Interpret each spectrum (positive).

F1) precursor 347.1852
* 95.0860;29 "C7H11+"
* 107.0859;30 "C8H11+"
* 119.0858;27 "C9H11+"
* 121.1013;26
* 133.1010;24
* 145.1012;26
* 159.1168;24
* 269.1538;31 "C18H21O2+ loss of C2H6O3"
* 287.1644;28 "C18H23O3+ loss of C2H4O2"
* 301.1801;28 "C19H25O3+ loss of CH2O2"
* 315.1590;30 "C19H23O4+ loss of CH4O"
* 329.1741;41 "C20H25O4+ loss of H2O"
* 329.2113;46
* 347.1839;100 "precursor"
What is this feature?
Composition C20H27O5+; not identified further. Confidence 1.00. Retention 9.4 min.

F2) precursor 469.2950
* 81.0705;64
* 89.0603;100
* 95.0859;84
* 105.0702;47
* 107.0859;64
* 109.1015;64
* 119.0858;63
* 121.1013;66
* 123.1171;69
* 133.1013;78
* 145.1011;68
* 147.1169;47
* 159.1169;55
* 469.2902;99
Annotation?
Small ions: 147.1169 C11H15+, 123.1171 C9H15+, 119.0858 C9H11+, 109.1015 C8H13+, 107.0859 C8H11+, 105.0702 C8H9+, 95.0859 C7H11+. Retention 10.8 min.

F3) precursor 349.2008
* 93.0704;17 "C7H9+"
* 95.0860;20 "C7H11+"
* 107.0858;21 "C8H11+"
* 109.1016;20 "C8H13+"
* 119.0858;23 "C9H11+"
* 121.1014;24
* 133.1013;19
* 159.1168;18
* 271.1705;28
* 285.1862;17
* 289.1813;21
* 317.1761;26
* 331.1915;35 "C20H27O4+ loss of H2O"
* 349.2007;100 "precursor"
Annotation?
Ion C20H29O5+, likely [M+H]+ of C20H28O5; structure open. Confidence 0.78. Retention 9.5 min.

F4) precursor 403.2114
* 81.0704;19 "C6H9+"
* 95.0860;24 "C7H11+"
* 107.0859;22 "C8H11+"
* 109.0652;18 "C7H9O+"
* 109.1016;21 "C8H13+"
* 119.0858;21 "C9H11+"
* 121.1015;22
* 123.0806;19
* 133.1012;19
* 135.0804;20
* 233.1534;18 "C15H21O2+"
* 385.1962;23
* 385.2425;27
* 403.2097;100 "precursor"
Best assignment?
Composition C23H31O6+; not identified further. Confidence 1.00. Retention 9.2 min.

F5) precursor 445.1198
* 81.0705;17 "C6H9+"
* 91.0581;63 "C4H11S+"
* 95.0860;23 "C7H11+"
* 107.0859;19
* 109.1014;19 "C8H13+"
* 119.0858;21
* 121.1014;20
* 123.1169;17 "C9H15+"
* 133.1013;21
* 149.0450;21
* 167.0556;37
* 225.0431;18
* 359.0284;100
* 445.1200;19 "precursor"
What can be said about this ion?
Best ion formula, uncertain: C23H20F3N2O2S+. This ion alone may not settle the call. Confidence 0.53. Retention 10.9 min.

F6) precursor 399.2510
* 83.0861;23 "C6H11+"
* 95.0860;7 "C7H11+"
* 98.9846;18 "H4O4P+"
* 101.0965;24 "C6H13O+ (piece *CCOCCCC)"
* 107.0859;6 "C8H11+"
* 125.0000;7 "C2H6O4P+"
* 133.1012;7
* 143.0104;17 "C2H8O5P+"
* 145.1012;6
* 199.0729;100 "C6H16O5P+"
* 296.2947;15
* 299.1617;32 "C12H28O6P+ (piece *OP(=O)(OCCOCCCC)OCCOCCCC)"
* 381.2449;7
* 399.2517;19 "precursor"
Annotation?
Likely Tri(butoxyethyl)phosphate, CCCCOCCOP(=O)(OCCOCCCC)OCCOCCCC (C18H39O7P, [M+H]+). Class: Organic phosphoric acids and derivatives. Confidence 0.88. Retention 10.2 min.
Candidates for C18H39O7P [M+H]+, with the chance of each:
- Tri(butoxyethyl)phosphate, CCCCOCCOP(=O)(OCCOCCCC)OCCOCCCC, p=0.88
- other, p=0.12

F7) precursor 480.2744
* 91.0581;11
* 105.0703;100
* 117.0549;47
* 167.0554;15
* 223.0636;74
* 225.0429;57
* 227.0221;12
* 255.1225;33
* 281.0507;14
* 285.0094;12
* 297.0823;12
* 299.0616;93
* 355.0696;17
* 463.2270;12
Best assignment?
Small ions: 117.0549 C5H9O3+, 105.0703 C8H9+. Retention 10.7 min.

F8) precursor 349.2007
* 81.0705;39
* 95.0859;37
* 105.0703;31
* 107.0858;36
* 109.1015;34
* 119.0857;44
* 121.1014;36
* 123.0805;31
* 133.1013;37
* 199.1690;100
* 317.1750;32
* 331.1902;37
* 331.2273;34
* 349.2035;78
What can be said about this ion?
Neutral losses: H2O to 331.1902, CH4O to 317.1750. Small ions: 119.0857 C9H11+, 109.1015 C8H13+, 107.0858 C8H11+, 105.0703 C8H9+, 95.0859 C7H11+. Retention 9.8 min.

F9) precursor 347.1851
* 81.0705;18 "C6H9+"
* 107.0859;26 "C8H11+"
* 119.0857;18 "C9H11+"
* 121.1014;19
* 133.1012;21
* 145.1011;19
* 157.1012;19 "C12H13+"
* 269.1537;23 "C18H21O2+ loss of C2H6O3"
* 287.1641;19 "C18H23O3+ loss of C2H4O2"
* 301.1798;21 "C19H25O3+ loss of CH2O2"
* 315.1591;22 "C19H23O4+ loss of CH4O"
* 329.1742;32 "C20H25O4+ loss of H2O"
* 329.2112;33
* 347.1836;100 "precursor"
Annotation?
Composition C20H27O5+; not identified further. Confidence 1.00. Retention 9.5 min.

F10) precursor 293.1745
* 95.0860;29 "C7H11+"
* 121.1014;28
* 133.1013;29
* 145.1013;32
* 173.1325;36 "C13H17+"
* 187.1480;28 "C14H19+"
* 191.1068;40 "C12H15O2+"
* 215.1431;35 "C15H19O+ loss of C2H6O3"
* 233.1536;60 "C15H21O2+ loss of C2H4O2"
* 247.1691;99 "C16H23O2+ loss of CH2O2"
* 261.1490;51 "C16H21O3+ loss of CH4O"
* 275.1647;100 "C17H23O3+ loss of H2O"
* 275.2005;61
* 293.1754;91 "precursor"
Which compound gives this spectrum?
Ion C17H25O4+, likely [M+H]+ of C17H24O4; structure open. Confidence 0.83. Retention 9.6 min.

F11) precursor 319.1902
* 95.0860;46 "C7H11+"
* 107.0859;47 "C8H11+"
* 109.1015;50 "C8H13+"
* 119.0857;41 "C9H11+"
* 121.1014;47
* 133.1012;46
* 145.1011;39
* 159.1169;38
* 259.1693;47 "C17H23O2+ loss of C2H4O2"
* 273.1849;38 "C18H25O2+ loss of CH2O2"
* 287.1642;41 "C18H23O3+ loss of CH4O"
* 301.1799;61 "C19H25O3+ loss of H2O"
* 301.2161;64
* 319.1899;100 "precursor"
What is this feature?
Composition C19H27O4+; not identified further. Confidence 1.00. Retention 9.8 min.

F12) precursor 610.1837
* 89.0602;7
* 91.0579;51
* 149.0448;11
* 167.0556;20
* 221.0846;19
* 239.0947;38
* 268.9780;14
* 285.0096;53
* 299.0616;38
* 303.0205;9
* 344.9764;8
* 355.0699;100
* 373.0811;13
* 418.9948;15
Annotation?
Likely siloxane background ion. Confidence 0.95. Retention 11.0 min.

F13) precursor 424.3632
* 81.0705;4
* 85.1017;15 "C6H13+"
* 89.0602;100
* 95.0859;5 "C7H11+"
* 107.0858;5 "C8H11+"
* 109.1017;4 "C8H13+"
* 121.1013;4
* 133.0860;53
* 151.0969;4 "C6H15O4+"
* 177.1124;9
* 200.0707;11
* 239.1488;26 "C10H23O6+"
* 392.2220;4
* 407.3370;19 "C22H47O6+ loss of NH3"
What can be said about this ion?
Likely Laureth-5, CCCCCCCCCCCCOCCOCCOCCOCCOCCO or a close isomer (C22H46O6, [M+NH4]+). Class: Organooxygen compounds. Confidence 0.79. Retention 10.7 min.
Candidates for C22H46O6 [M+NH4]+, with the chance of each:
- Laureth-5, CCCCCCCCCCCCOCCOCCOCCOCCOCCO, p=0.79
- other, p=0.21

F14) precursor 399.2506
* 83.0862;32 "C6H11+"
* 95.0861;26 "C7H11+"
* 101.0965;22 "C6H13O+ (piece *CCOCCCC)"
* 105.0703;25 "C8H9+"
* 107.0858;24 "C8H11+"
* 109.1014;23 "C8H13+"
* 119.0858;24 "C9H11+"
* 121.1015;22
* 133.1014;31
* 145.1012;23
* 199.0729;100 "C6H16O5P+"
* 299.1618;43 "C12H28O6P+ (piece *OP(=O)(OCCOCCCC)OCCOCCCC)"
* 353.2490;20
* 381.2439;29
Identity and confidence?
Likely Tri(butoxyethyl)phosphate, CCCCOCCOP(=O)(OCCOCCCC)OCCOCCCC (C18H39O7P, [M+H]+). Class: Organic phosphoric acids and derivatives. A better scan would help confirm this. Confidence 0.87. Retention 10.4 min.
Candidates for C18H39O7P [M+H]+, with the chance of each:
- Tri(butoxyethyl)phosphate, CCCCOCCOP(=O)(OCCOCCCC)OCCOCCCC, p=0.87
- other, p=0.13

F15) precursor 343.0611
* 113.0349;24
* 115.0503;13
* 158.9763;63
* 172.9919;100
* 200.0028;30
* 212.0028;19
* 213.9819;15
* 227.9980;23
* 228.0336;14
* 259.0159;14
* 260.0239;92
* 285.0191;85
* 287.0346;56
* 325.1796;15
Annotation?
Small ions: 115.0503 C4H7N2O2+, 113.0349 C4H5N2O2+. Retention 9.5 min.

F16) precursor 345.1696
* 107.0859;24 "C8H11+"
* 119.0858;25 "C9H11+"
* 133.1015;22
* 135.0807;23
* 161.0961;26
* 285.1487;29 "C18H21O3+ loss of C2H4O2"
* 285.1847;23
* 299.1642;22 "C19H23O3+ loss of CH2O2"
* 299.2002;22
* 313.1434;25 "C19H21O4+ loss of CH4O"
* 313.1801;23
* 327.1588;31 "C20H23O4+ loss of H2O"
* 327.1956;46
* 345.1684;100 "precursor"
What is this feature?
Composition C20H25O5+; not identified further. Confidence 1.00. Retention 9.3 min.

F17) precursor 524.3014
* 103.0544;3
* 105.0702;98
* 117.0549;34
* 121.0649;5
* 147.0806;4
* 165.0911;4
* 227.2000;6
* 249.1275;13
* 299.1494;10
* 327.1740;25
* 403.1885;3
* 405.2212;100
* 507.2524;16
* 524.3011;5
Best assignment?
Small ions: 121.0649 C8H9O+, 117.0549 C5H9O3+, 105.0702 C8H9+. Retention 10.7 min.

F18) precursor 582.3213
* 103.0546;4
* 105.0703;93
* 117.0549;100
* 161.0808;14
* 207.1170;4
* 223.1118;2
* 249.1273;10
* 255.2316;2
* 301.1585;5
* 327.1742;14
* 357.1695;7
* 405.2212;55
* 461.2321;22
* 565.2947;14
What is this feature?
Ranked ion formulas (unconfirmed): C37H44NO5+ 0.84; C29H48N3O7S+ 0.13. Under C37H44NO5+: fragment formulas: 565.2947 C37H41O5+, 461.2321 C29H33O5+, 405.2212 C30H29O+, 357.1695 C21H25O5+, 327.1742 C24H23O+, 301.1585 C22H21O+, 249.1273 C18H17O+, 161.0808 C7H13O4+, 117.0549 C5H9O3+, 105.0703 C8H9+. Neutral losses: NH3 to 565.2947. Retention 11.0 min.

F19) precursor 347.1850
* 95.0860;20 "C7H11+"
* 107.0859;19 "C8H11+"
* 109.1015;24 "C8H13+"
* 119.0858;20 "C9H11+"
* 121.1014;21
* 133.1011;18
* 135.0805;17
* 269.1538;20 "C18H21O2+ loss of C2H6O3"
* 287.1643;21 "C18H23O3+ loss of C2H4O2"
* 301.1799;17 "C19H25O3+ loss of CH2O2"
* 315.1592;22 "C19H23O4+ loss of CH4O"
* 329.1745;25 "C20H25O4+ loss of H2O"
* 329.2113;29
* 347.1835;100 "precursor"
Annotation?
Composition C20H27O5+; not identified further. Confidence 1.00. Retention 9.6 min.

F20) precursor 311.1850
* 111.0443;5 "C6H7O2+"
* 153.0545;9 "C8H9O3+"
* 181.0493;4 "C9H9O4+"
* 181.1219;3
* 191.1065;5 "C12H15O2+"
* 209.1170;100 "C12H17O3+"
* 237.1119;75 "C13H17O4+ loss of C4H10O"
* 255.1223;13 "C13H19O5+ loss of C4H8"
* 293.1750;6 "C17H25O4+ loss of H2O"
* 311.1878;4 "precursor"
Identity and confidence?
Ion C17H27O5+, likely [M+H]+ of C17H26O5; structure open. Confidence 0.83. Retention 9.1 min.

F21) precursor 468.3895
* 81.0705;6 "C6H9+"
* 85.1017;16 "C6H13+"
* 89.0602;100
* 93.0703;4 "C7H9+"
* 95.0860;7 "C7H11+"
* 107.0858;5 "C8H11+"
* 109.1015;5 "C8H13+"
* 119.0859;5 "C9H11+"
* 133.0860;52
* 133.1005;7
* 177.1123;13
* 257.2477;6 "C16H33O2+"
* 283.1744;15 "C12H27O7+"
* 451.3629;17 "C24H51O7+ loss of NH3"
Best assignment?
Ion C24H54NO7+, likely [M+NH4]+ of C24H50O7; structure open. Class: Organooxygen compounds. Confidence 0.79. Retention 10.7 min.
Candidates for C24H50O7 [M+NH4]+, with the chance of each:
- Hexaethylene glycol monododecyl ether, CCCCCCCCCCCCOCCOCCOCCOCCOCCOCCO, p=0.38
- CCCCCCCCCCC(C)OCCOCCOCCOCCOCCOCCO (in silico), p=0.05
- other, p=0.57

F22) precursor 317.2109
* 81.0705;21 "C6H9+"
* 95.0860;24 "C7H11+"
* 107.0856;22 "C8H11+"
* 109.1014;20 "C8H13+"
* 119.0858;23 "C9H11+"
* 133.1011;28
* 145.1012;24
* 159.1168;21
* 197.1325;22 "C15H17+"
* 243.1381;21 "C16H19O2+ loss of C4H10O"
* 257.1534;25 "C17H21O2+ loss of C3H8O"
* 271.2054;37 "C19H27O+ loss of CH2O2"
* 299.2004;55 "C20H27O2+ loss of H2O"
* 317.2108;100 "precursor"
Which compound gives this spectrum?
Tentatively CC1=CCCC2(C)OC2CCC(C)=CC2OC(=O)C(C)=C2CC1 (C20H28O3, [M+H]+). Confidence 0.50. Retention 10.2 min.
Candidates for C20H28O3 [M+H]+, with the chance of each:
- CC1=CCCC2(C)OC2CCC(C)=CC2OC(=O)C(C)=C2CC1, p=0.50
- other, p=0.50

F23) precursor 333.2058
* 95.0859;33 "C7H11+"
* 107.0859;31 "C8H11+"
* 121.1012;32
* 159.1169;30
* 171.1167;32 "C13H15+"
* 255.1381;34 "C17H19O2+ loss of C3H10O2"
* 269.1900;34 "C19H25O+ loss of CH2O2 + H2O"
* 273.1484;36 "C17H21O3+ loss of C3H8O"
* 287.2005;50 "C19H27O2+ loss of CH2O2"
* 297.1838;44
* 301.1434;30
* 315.1586;34
* 315.1955;82 "C20H27O3+ loss of H2O"
* 333.2061;100 "precursor"
Annotation?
Ion C20H29O4+, likely [M+H]+ of C20H28O4; structure open. Confidence 0.87. Retention 9.4 min.

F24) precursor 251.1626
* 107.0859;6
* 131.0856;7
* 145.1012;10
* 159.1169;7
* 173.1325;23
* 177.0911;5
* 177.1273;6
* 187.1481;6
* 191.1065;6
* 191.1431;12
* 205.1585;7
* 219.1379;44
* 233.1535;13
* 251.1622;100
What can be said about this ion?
Neutral losses: H2O to 233.1535, CH2O2 to 205.1585. Small ions: 173.1325 C13H17+, 131.0856 C10H11+, 107.0859 C8H11+. Retention 9.4 min.

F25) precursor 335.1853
* 95.0860;41 "C7H11+"
* 107.0859;56 "C8H11+"
* 109.1015;42 "C8H13+"
* 119.0857;49 "C9H11+"
* 121.1014;44
* 133.1013;40
* 145.1014;41
* 243.1379;40 "C16H19O2+ loss of C3H8O3"
* 257.1537;53 "C17H21O2+ loss of C2H6O3"
* 275.1647;50 "C17H23O3+ loss of C2H4O2"
* 303.1592;50 "C18H23O4+ loss of CH4O"
* 317.1747;64 "C19H25O4+ loss of H2O"
* 317.2115;66
* 335.1839;100 "precursor"
Best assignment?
Composition C19H27O5+; not identified further. Confidence 1.00. Retention 9.2 min.

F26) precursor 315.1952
* 95.0859;21 "C7H11+"
* 119.0858;21 "C9H11+"
* 121.1014;20
* 145.1013;24
* 149.0598;69 "C9H9O2+"
* 150.0631;98
* 151.0651;62
* 201.0744;26
* 213.1278;20 "C15H17O+"
* 255.1383;21 "C17H19O2+ loss of C3H8O"
* 269.1903;37 "C19H25O+ loss of CH2O2"
* 297.1491;20
* 297.1852;56 "C20H25O2+ loss of H2O"
* 315.1954;100 "precursor"
Best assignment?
Composition C20H27O3+; not identified further. Confidence 1.00. Retention 9.7 min.

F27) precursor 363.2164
* 95.0860;71 "C7H11+"
* 107.0859;81 "C8H11+"
* 109.1015;58 "C8H13+"
* 119.0857;71 "C9H11+"
* 121.1013;75
* 133.1012;66
* 135.0806;56
* 147.1171;52 "C11H15+"
* 159.1168;61
* 285.1851;79 "C19H25O2+ loss of C2H6O3"
* 313.1801;55 "C20H25O3+ loss of CH6O2"
* 331.1906;66 "C20H27O4+ loss of CH4O"
* 345.2062;67 "C21H29O4+ loss of H2O"
* 363.2152;100 "precursor"
What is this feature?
Composition C21H31O5+; not identified further. A better scan would help confirm this. Confidence 0.98. Retention 9.7 min.

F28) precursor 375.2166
* 93.0704;29 "C7H9+"
* 95.0861;36 "C7H11+"
* 107.0859;38 "C8H11+"
* 119.0857;30 "C9H11+"
* 121.1015;32
* 133.1013;38
* 172.9920;40
* 260.0240;46
* 285.0191;59
* 287.0350;49
* 297.1853;30 "C20H25O2+ loss of C2H6O3"
* 343.1910;28 "C21H27O4+ loss of CH4O"
* 357.2060;52 "C22H29O4+ loss of H2O"
* 375.2159;100 "precursor"
What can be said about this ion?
Ion C22H31O5+, likely [M+H]+ of C22H30O5; structure open. Confidence 0.70. Retention 9.7 min.

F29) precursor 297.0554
* 91.0582;7
* 109.0764;10 "C6H9N2+"
* 121.1014;4
* 149.0959;9
* 158.9763;39 "C7H5Cl2+"
* 172.9919;9 "C8H7Cl2+"
* 176.0388;14 "C11H9Cl+•"
* 200.9868;22 "C9H7Cl2O+ loss of C5H8N2"
* 225.0424;4
* 255.0086;17 "C11H9Cl2N2O+ loss of C3H6"
* 266.9991;18
* 281.0508;22
* 283.0304;51
* 297.0555;100 "precursor"
Identity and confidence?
Tentatively imazalil, C=CCOC(Cn1ccnc1)c1ccc(Cl)cc1Cl (C14H14Cl2N2O, [M+H]+). Class: Benzene and substituted derivatives. Confidence 0.68. Retention 10.8 min.
Candidates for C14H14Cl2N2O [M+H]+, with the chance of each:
- imazalil, C=CCOC(Cn1ccnc1)c1ccc(Cl)cc1Cl, p=0.68
- other, p=0.32

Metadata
Source given for the study: environmental samples
Mass spectrometer: Q Exactive
Preparation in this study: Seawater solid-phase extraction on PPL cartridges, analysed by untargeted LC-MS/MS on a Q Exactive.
Material: coastal sea water DOM
Extract: PPL solid-phase extraction
Project: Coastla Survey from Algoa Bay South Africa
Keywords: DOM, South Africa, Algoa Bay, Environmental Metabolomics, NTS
